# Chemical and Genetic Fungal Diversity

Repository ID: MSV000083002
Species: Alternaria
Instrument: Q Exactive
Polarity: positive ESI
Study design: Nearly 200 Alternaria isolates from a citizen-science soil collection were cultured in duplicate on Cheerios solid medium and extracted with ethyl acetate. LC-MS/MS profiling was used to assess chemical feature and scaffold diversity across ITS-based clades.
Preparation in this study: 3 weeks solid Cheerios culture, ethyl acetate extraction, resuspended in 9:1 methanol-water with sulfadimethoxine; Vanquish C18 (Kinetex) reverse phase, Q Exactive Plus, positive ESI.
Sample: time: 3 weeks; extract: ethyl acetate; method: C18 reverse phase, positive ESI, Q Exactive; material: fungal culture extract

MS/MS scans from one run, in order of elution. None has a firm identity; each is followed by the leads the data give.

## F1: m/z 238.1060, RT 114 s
198.1121:100 197.0799:16[C10H13O4+] 219.0647:12 153.0907:10[C9H13O2+] 137.0595:8[C8H9O2+] 181.0855:7[C10H13O3+] 238.1078:6[C12H16NO4+ precursor] 139.0386:6[C7H7O3+] 81.0697:4[C6H9+] 79.0541:4[C6H7+] 125.0232:4[C6H5O3+] 151.0388:4[C8H7O3+] 179.0691:4 87.0439:4 192.1012:4 125.0595:4 109.0646:4 177.0543:4 95.0854:3 150.0913:3 142.0499:3 139.0752:3
What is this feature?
Ion C12H16NO4+, likely [M+H]+ of C12H15NO4; structure open. A better scan would help confirm this. Estimated probability 0.73.

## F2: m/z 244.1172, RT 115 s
86.0962:100 151.0723:62 102.0911:41 181.0491:41[C9H9O4+] 199.0597:37[C9H11O5+] 181.0827:23 163.0724:15 123.1164:14[C9H15+] 81.0697:10[C6H9+] 207.1009:8 165.0890:8 143.0335:8[C6H7O4+] 62.0601:7 105.0698:6[C8H9+] 69.0699:6[C5H9+] 183.1010:6[C10H15O3+] 70.0651:5 128.1068:5 91.0541:5[C7H7+] 226.1077:5[C11H16NO4+] 189.0909:5 161.0963:5
Identity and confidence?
Tentative composition C11H18NO5+. Estimated probability 0.81.

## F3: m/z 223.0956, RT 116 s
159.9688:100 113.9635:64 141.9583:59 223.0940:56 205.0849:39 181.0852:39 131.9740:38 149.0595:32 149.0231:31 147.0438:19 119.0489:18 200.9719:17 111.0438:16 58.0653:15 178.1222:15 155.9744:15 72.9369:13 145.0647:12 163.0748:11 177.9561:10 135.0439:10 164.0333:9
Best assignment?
Mass differences fit H2O to 205.0849, C2H2O to 181.0852, C2H4O2 to 163.0748. Fragments with one fitting formula: 111.0438 C6H7O2+, 58.0653 C3H8N+. Formula: undetermined. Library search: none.

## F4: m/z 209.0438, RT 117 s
149.0230:100[C8H5O3+] 84.9595:14 209.0439:14[C10H9O5+ precursor] 143.9966:9 191.0695:6 151.0385:6[C8H7O3+] 120.0805:6 167.0696:5 150.0262:5 110.0599:5 124.0730:5 149.0958:5 192.0647:4 102.9700:4 163.0747:4 131.0852:3 149.0586:3 121.0643:3 147.0439:3 165.0904:3 120.9804:3 107.0101:3
Annotation?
Ion C10H9O5+, likely [M+H]+ of C10H8O5; structure open. Estimated probability 0.86.

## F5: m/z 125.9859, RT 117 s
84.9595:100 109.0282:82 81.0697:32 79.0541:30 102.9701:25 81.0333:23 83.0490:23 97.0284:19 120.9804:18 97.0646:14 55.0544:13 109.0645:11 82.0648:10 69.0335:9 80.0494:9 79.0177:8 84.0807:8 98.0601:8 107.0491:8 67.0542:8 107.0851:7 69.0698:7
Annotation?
Fragments with one fitting formula: 79.0177 C5H3O+. Formula: undetermined. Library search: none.

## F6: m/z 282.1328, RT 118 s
237.0752:100[C12H13O5+] 83.0854:77[C6H11+] 69.0698:77[C5H9+] 97.1010:72[C7H13+] 95.0853:59[C7H11+] 81.0697:48[C6H9+] 219.0647:46[C12H11O4+] 109.1009:43[C8H13+] 57.0700:41[C4H9+] 221.0772:35 111.1165:35[C8H15+] 245.2259:33 71.0855:33[C5H11+] 133.1009:29[C10H13+] 55.0545:29[C4H7+] 263.2362:28 242.0758:28 121.1008:27[C9H13+] 107.0852:24[C8H11+] 67.0542:23[C5H7+] 135.1168:23[C10H15+] 123.1166:22[C9H15+]
Identity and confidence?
Ion C14H20NO5+, likely [M+NH4]+ of C14H16O5; structure open. Estimated probability 0.81.
Ranked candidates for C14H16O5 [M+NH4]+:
  ethyl 4,6-dimethoxy-3-methyl-1-benzofuran-2-carboxylate, CCOC(=O)c1oc2cc(OC)cc(OC)c2c1C 12%
  CCOC(=O)c1c(C)oc2cc(OCC)c(O)cc12 8%
  ethyl 5,6-dimethoxy-2-methyl-1-benzofuran-3-carboxylate, CCOC(=O)c1c(C)oc2cc(OC)c(OC)cc12 8%
  something else 72%

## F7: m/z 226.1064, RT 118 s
226.1066:100[C11H16NO4+ precursor] 167.0698:71[C9H11O3+] 126.0546:45[C6H8NO2+] 165.0885:36 162.0069:35 208.1324:34 110.0598:31[C6H8NO+] 190.0492:28 161.9691:24 208.0596:23 172.0388:22 184.0961:21[C9H14NO3+] 101.0595:20[C5H9O2+] 151.0728:19 180.1013:18[C10H14NO2+] 84.9595:16 163.0725:15 208.0961:14[C11H14NO3+] 135.0437:12[C8H7O2+] 117.9795:12 55.0544:12[C4H7+] 139.0752:11[C8H11O2+]
Which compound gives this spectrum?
Ion C11H16NO4+, likely [M+H]+ of C11H15NO4; structure open. Estimated probability 0.81.

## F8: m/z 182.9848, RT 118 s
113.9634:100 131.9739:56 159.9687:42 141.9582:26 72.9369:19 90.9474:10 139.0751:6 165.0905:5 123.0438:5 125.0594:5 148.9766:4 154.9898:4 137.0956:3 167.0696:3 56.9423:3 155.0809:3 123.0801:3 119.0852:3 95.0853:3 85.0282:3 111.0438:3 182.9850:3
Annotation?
Likely inorganic or metal-containing ion. Estimated probability 0.80.

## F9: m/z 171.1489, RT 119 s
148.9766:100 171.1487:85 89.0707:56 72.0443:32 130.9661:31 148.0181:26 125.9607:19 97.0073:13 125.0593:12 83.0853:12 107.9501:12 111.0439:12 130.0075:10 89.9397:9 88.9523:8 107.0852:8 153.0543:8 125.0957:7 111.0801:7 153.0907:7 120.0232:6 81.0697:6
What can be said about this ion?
Tentative composition C9H19N2O+. Some main peaks are unassigned, so the spectrum may be mixed.

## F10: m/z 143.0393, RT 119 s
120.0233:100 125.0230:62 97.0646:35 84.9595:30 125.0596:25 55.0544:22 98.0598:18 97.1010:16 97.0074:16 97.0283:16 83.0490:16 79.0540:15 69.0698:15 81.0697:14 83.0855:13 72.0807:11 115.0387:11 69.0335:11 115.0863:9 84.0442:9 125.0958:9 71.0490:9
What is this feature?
Fragments with one fitting formula: 98.0598 C5H8NO+, 97.0646 C6H9O+, 84.0442 C4H6NO+, 83.0490 C5H7O+, 81.0697 C6H9+, 79.0540 C6H7+, 71.0490 C4H7O+, 69.0698 C5H9+, 69.0335 C4H5O+. Formula: undetermined. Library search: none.

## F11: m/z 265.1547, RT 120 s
72.0807:100[C4H10N+] 168.0776:24[C9H12O3+•] 99.0439:21[C5H7O2+] 166.0858:17[C9H12NO2+] 139.0387:14[C7H7O3+] 120.0806:13[C8H10N+] 203.1060:12[C13H15O2+] 55.0544:7[C4H7+] 95.0852:6[C7H11+] 219.0645:5 81.0698:5[C6H9+] 247.0955:5 191.0694:5[C11H11O3+] 83.0490:4[C5H7O+] 109.1011:4 265.1527:4[C14H21N2O3+ precursor] 67.0540:3 83.0854:3 107.0854:3 69.0700:3 139.0751:3 127.0385:3
Best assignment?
[M+H]+ of C14H20N2O3; a weak lead is Valylphenylalanine, CC(C)C(N)C(=O)NC(Cc1ccccc1)C(=O)O or something close to it. Class: Carboxylic acids and derivatives. Estimated probability 0.56.
Ranked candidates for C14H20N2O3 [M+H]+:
  Valylphenylalanine, CC(C)C(N)C(=O)NC(Cc1ccccc1)C(=O)O 56%
  something else 44%

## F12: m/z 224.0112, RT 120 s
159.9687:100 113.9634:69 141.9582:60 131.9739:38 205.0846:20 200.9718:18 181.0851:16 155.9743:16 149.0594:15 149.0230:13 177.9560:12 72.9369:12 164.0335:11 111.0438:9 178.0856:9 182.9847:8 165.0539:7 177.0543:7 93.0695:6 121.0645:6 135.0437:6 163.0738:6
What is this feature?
Reads as iron adduct ion (FeC7H10N3O2+). Estimated probability 0.88.

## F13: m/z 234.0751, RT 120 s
188.0702:100[C11H10NO2+] 190.0856:86[C11H12NO2+] 234.0751:78[C12H12NO4+ precursor] 217.0853:54 189.0901:24 162.0910:23[C10H12NO+] 175.0747:17[C11H11O2+] 162.0546:15[C9H8NO2+] 191.0691:14[C11H11O3+] 160.0751:14[C10H10NO+] 205.0855:13 177.0905:12 134.0964:11[C9H12N+] 207.0650:11[C11H11O4+] 161.0961:9 185.0592:8 174.0667:8 193.0491:7[C10H9O4+] 117.0697:6[C9H9+] 144.0809:6[C10H10N+] 191.0880:5 211.9395:5
What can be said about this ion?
Tentative composition C12H12NO4+. A better scan would help confirm this. Estimated probability 0.66.

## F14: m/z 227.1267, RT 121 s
167.0699:100[C9H11O3+] 165.0882:42 151.0724:20 163.9399:19 126.0547:18 209.1167:18[C12H17O3+] 227.1242:17 181.9506:16 163.1113:16[C11H15O+] 90.9765:15 167.1059:13[C10H15O2+] 107.0853:10[C8H11+] 149.0956:10[C10H13O+] 86.0961:9 186.9551:9 210.1116:9 101.0595:9[C5H9O2+] 146.9610:9 195.0988:8 93.0697:8[C7H9+] 95.0854:8[C7H11+] 153.0545:7[C8H9O3+]
What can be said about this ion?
Ion C12H19O4+, likely [M+H]+ of C12H18O4; structure open. A better scan would help confirm this. Estimated probability 0.80.

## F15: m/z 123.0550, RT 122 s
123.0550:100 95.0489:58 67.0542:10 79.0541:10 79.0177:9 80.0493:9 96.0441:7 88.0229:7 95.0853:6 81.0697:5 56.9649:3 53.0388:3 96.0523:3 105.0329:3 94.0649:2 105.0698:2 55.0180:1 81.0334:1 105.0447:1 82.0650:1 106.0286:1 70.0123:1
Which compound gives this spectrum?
The ion is C6H7N2O+.

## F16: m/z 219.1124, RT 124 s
160.0753:100[C10H10NO+] 159.0913:65[C10H11N2+] 177.1021:36[C10H13N2O+] 172.0965:28 201.1027:25[C12H13N2O+] 191.0699:15 201.0536:15 104.0340:13 219.1130:12[C12H15N2O2+ precursor] 173.0972:10 84.0443:9[C4H6NO+] 132.0806:9[C9H10N+] 173.0590:8[C11H9O2+] 79.0542:7[C6H7+] 151.0389:7 69.0697:7[C5H9+] 69.9448:5 161.0788:4 149.0592:4[C9H9O2+] 178.1049:4 131.0488:4[C9H7O+] 145.0646:4[C10H9O+]
What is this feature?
Ion C12H15N2O2+, likely [M+H]+ of C12H14N2O2; structure open. Estimated probability 0.73.

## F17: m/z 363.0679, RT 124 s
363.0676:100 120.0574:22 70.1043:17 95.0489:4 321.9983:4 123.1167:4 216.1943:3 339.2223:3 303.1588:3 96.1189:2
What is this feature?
The ion is C15H16NaO9+. Another ion of the same compound would help confirm this.

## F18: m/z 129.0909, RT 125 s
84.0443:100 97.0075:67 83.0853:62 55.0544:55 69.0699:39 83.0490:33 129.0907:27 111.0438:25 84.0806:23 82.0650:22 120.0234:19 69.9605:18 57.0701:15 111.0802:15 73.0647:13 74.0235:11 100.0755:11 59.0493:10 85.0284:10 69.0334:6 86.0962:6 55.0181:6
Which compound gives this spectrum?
Mass differences fit H2O to 111.0802, CH2O2 to 83.0853, C2H6O to 83.0490, C2H4O2 to 69.0699. Fragments with one fitting formula: 111.0802 C7H11O+, 100.0755 C5H10NO+, 85.0284 C4H5O2+, 84.0806 C5H10N+, 84.0443 C4H6NO+, 83.0853 C6H11+, 83.0490 C5H7O+, 82.0650 C5H8N+, 73.0647 C4H9O+, 69.0699 C5H9+, 69.0334 C4H5O+, 59.0493 C3H7O+, 57.0701 C4H9+, 55.0544 C4H7+, 55.0181 C3H3O+. Formula: undetermined. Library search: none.

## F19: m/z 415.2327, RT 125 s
58.0653:100[C3H8N+] 312.1693:60[C18H22N3O2+] 256.1793:35 415.2326:26[C22H31N4O4+ precursor] 199.1441:24[C10H19N2O2+] 171.1492:22[C9H19N2O+] 217.0968:18[C12H13N2O2+] 358.2131:17 302.1493:16[C16H20N3O3+] 330.1815:15[C18H24N3O3+] 189.1021:8[C11H13N2O+] 119.0855:8[C9H11+] 86.0962:8[C5H12N+] 132.0805:6[C9H10N+] 238.1545:5[C12H20N3O2+] 313.1750:4 106.0383:4 214.1078:4 76.0751:4 287.8910:4
Best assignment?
Likely Tentoxin, CC(C)CC1NC(=O)C(C)N(C)C(=O)CNC(=O)C(=Cc2ccccc2)N(C)C1=O or a close isomer (C22H30N4O4, [M+H]+). Class: Carboxylic acids and derivatives. Estimated probability 0.82.
Ranked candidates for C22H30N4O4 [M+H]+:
  Tentoxin, CC(C)CC1NC(=O)C(C)N(C)C(=O)CNC(=O)C(=Cc2ccccc2)N(C)C1=O 82%
  CC(C)CC1NC(=O)C(=Cc2ccccc2)N(C)C(=O)CNC(=O)C(C)N(C)C1=O 5%
  something else 13%

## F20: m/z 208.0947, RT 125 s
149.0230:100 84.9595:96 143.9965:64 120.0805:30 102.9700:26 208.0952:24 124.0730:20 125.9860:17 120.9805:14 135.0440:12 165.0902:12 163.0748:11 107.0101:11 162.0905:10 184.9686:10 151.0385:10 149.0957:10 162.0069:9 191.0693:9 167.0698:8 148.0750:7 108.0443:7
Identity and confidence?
Tentative composition C9H15NNaO3+. Another ion of the same compound would help confirm this. Some main peaks are unassigned, so the spectrum may be mixed.

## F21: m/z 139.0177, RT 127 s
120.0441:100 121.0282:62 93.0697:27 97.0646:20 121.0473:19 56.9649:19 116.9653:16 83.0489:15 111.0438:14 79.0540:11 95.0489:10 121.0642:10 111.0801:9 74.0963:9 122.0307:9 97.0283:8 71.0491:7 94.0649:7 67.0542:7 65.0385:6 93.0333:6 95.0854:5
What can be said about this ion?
Fragments with one fitting formula: 65.0385 C5H5+. Formula: undetermined. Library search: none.

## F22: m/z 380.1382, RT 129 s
380.1382:100[C24H18N3O2+ precursor] 132.0806:83[C9H10N+] 91.0541:49[C7H7+ benzyl/tropylium] 323.1169:27[C22H15N2O+] 287.0335:9 299.0360:4 324.1208:4 133.0838:3 351.2123:2 120.9646:2 189.9967:2 148.1463:2 134.8371:2 113.0371:2
What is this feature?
[M+H]+ of C24H17N3O2, probably Benzomalvin B, CN1C(=O)c2ccccc2-n2c(nc3ccccc3c2=O)C1=Cc1ccccc1. Class: Pyrimidodiazepines. Estimated probability 0.71.
Ranked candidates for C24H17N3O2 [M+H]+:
  Benzomalvin B, CN1C(=O)c2ccccc2-n2c(nc3ccccc3c2=O)C1=Cc1ccccc1 71%
  something else 29%
